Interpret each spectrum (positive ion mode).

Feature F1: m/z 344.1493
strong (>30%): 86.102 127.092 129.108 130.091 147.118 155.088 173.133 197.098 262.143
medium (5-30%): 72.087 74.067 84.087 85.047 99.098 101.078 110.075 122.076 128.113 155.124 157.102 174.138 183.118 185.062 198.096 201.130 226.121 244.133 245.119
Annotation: Small ions: 157.102 C12H13+, 147.118 C11H15+. Retention 2.3 min.

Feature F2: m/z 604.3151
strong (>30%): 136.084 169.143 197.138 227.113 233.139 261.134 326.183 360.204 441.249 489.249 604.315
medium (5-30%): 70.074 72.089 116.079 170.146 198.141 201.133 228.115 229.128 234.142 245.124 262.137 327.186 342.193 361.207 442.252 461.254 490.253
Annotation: Unknown. Retention 3.0 min.

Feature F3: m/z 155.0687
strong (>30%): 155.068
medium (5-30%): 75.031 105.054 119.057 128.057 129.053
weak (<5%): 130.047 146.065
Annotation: Losses from the precursor: HCN to 128.057. Small ions: 105.054 C4H9O3+. Retention 4.2 min.

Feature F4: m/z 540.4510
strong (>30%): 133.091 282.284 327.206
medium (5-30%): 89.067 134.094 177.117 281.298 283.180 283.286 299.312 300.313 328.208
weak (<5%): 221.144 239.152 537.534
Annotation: Best ion formula, uncertain: C28H62NO8+. Much of the strong signal is not assigned to this ion. Retention 6.5 min.

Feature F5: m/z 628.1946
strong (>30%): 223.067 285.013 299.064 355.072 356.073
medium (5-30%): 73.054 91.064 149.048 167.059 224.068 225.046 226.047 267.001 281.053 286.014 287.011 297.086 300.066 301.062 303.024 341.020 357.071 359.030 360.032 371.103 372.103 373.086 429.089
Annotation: Reads as siloxane background ion. Retention 6.8 min.

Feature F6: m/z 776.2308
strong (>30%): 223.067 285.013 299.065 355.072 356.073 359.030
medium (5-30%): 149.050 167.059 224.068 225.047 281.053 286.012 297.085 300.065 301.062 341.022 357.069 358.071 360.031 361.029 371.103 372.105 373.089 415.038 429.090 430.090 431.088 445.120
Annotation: Reads as siloxane background ion. Retention 8.1 min.

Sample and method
Organism or sample type: Staphylococcus aureus
Acquired on: maXis
Preparation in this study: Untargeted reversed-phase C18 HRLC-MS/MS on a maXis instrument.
Sample: method: RP-C18 untargeted LC-MS/MS, maXis; medium: RPMI
Project: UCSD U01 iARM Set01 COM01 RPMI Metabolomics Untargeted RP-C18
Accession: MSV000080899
